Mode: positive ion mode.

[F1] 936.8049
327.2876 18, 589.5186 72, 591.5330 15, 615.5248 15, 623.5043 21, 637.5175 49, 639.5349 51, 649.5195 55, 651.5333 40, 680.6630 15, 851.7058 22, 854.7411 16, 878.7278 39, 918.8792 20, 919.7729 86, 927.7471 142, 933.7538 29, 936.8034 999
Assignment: The ion is C60H106NO6+. Retention 616 s.
Fragment ions: m/z 327.2876 C20H39O3+; m/z 589.5186 C38H69O4+; m/z 591.5330 C38H71O4+; m/z 615.5248 C39H69NO4+•; m/z 623.5043 C41H67O4+; m/z 637.5175 C42H69O4+; m/z 639.5349 C42H71O4+; m/z 649.5195 C43H69O4+; m/z 651.5333 C43H71O4+; m/z 851.7058 C55H95O6+; m/z 854.7411 C58H96NO3+; m/z 878.7278 C56H96NO6+; m/z 919.7729 C60H103O6+; m/z 936.8034 C60H106NO6+ precursor

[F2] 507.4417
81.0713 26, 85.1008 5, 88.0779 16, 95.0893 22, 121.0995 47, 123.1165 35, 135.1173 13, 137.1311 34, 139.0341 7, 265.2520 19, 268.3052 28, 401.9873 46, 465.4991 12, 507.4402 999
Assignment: By mass alone: 135.1173 C10H15+, 123.1165 C9H15+, 85.1008 C6H13+. Retention 599 s.

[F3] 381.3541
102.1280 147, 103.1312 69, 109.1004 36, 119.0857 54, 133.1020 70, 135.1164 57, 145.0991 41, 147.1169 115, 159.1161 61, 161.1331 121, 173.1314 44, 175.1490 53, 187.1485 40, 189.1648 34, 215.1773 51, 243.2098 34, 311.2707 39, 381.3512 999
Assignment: By mass alone: 161.1331 C12H17+, 147.1169 C11H15+, 135.1164 C10H15+, 133.1020 C10H13+, 119.0857 C9H11+, 102.1280 C6H16N+. Retention 637 s.

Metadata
Sample origin: Ovis aries
Dose: medium
Material: plasma
Treatment: gestational BPA
Dataset: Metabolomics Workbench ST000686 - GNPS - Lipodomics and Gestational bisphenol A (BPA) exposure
